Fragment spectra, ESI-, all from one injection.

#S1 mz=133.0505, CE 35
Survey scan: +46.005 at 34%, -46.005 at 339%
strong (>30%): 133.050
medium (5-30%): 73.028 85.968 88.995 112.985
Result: Ion formula probably C5H9O4-. A better scan would help confirm this. tR 1541 s.

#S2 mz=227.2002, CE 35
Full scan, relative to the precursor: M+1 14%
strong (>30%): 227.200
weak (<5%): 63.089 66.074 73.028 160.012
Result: Ion formula probably C14H27O2-. tR 1559 s.

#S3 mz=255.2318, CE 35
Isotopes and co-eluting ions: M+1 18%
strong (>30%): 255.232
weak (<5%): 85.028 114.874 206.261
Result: Ion formula probably C16H31O2-. tR 1548 s.

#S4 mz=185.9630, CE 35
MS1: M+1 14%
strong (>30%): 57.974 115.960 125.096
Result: Likely inorganic or metal-containing ion. A better scan would help confirm this. tR 1538 s.

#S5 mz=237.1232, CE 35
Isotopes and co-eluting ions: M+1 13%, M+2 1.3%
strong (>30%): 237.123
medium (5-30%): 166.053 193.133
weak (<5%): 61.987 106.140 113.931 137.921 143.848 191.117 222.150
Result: Ion formula probably C12H17N2O3-. A better scan would help confirm this. tR 1552 s.

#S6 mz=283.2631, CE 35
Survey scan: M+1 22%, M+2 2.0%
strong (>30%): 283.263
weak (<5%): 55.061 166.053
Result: Ion formula C18H35O2-; adduct and structure open. A better scan would help confirm this. tR 1545 s.

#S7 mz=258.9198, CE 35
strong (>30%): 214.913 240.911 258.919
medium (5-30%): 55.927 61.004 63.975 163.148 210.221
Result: Likely inorganic or metal-containing ion. tR 1545 s.

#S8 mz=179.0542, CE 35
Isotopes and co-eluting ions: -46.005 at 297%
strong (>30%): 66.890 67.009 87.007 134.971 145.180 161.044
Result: Ion formula probably C6H11O6-. This ion alone may not settle the call. Some main peaks are unassigned, so the spectrum may be mixed. tR 1541 s.

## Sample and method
Organism: Mus musculus
Instrument: Thermo Q Exactive Orbitrap
Study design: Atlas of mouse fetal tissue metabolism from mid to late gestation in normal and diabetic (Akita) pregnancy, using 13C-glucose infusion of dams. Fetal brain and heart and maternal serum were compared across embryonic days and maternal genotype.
This injection: time: embryonic day 18; material: maternal serum; treatment: 13C-glucose infusion of dam for 3 hours; genotype: wild type dam; health: normal pregnancy (euglycemic)
Data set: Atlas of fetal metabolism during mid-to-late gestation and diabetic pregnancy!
